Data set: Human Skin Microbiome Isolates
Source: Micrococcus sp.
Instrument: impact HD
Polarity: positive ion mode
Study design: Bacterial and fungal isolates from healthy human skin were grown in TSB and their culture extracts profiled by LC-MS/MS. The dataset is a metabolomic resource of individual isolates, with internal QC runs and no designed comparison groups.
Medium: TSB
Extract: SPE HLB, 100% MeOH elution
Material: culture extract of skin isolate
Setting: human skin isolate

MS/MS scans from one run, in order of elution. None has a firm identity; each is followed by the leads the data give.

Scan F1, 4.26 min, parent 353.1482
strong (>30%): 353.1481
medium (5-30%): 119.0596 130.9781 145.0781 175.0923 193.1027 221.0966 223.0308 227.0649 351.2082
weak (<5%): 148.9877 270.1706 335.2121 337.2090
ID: Ion formula probably C18H22N2NaO4+. A better scan would help confirm this.

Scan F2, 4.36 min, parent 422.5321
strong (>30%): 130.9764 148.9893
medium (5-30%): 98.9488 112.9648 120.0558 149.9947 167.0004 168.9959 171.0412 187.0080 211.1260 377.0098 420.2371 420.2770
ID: Likely inorganic or metal-containing ion.

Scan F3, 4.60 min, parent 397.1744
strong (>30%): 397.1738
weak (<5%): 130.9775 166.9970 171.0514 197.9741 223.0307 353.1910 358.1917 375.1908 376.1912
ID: Ion formula probably C20H26N2NaO5+. A better scan would help confirm this.

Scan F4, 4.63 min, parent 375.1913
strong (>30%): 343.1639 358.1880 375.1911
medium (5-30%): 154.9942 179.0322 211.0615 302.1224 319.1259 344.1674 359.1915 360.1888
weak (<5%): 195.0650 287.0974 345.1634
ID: Ion formula probably C20H27N2O5+. This ion alone may not settle the call.

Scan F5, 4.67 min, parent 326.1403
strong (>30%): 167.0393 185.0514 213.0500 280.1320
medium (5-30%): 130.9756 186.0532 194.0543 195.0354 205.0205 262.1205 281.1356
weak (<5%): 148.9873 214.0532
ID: Ion formula probably C19H20NO4+. Much of the strong signal is not assigned to this ion.

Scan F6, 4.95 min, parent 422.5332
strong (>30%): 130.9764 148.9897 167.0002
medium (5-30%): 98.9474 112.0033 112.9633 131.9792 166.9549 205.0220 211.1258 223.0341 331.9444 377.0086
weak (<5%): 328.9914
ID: Likely inorganic or metal-containing ion.

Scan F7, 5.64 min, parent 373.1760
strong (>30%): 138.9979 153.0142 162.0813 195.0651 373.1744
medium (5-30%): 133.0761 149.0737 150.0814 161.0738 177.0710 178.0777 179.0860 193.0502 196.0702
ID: Ion formula probably C20H25N2O5+. This ion alone may not settle the call.

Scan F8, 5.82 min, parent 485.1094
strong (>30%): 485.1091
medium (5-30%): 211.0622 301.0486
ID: Likely siloxane background ion. A better scan would help confirm this.
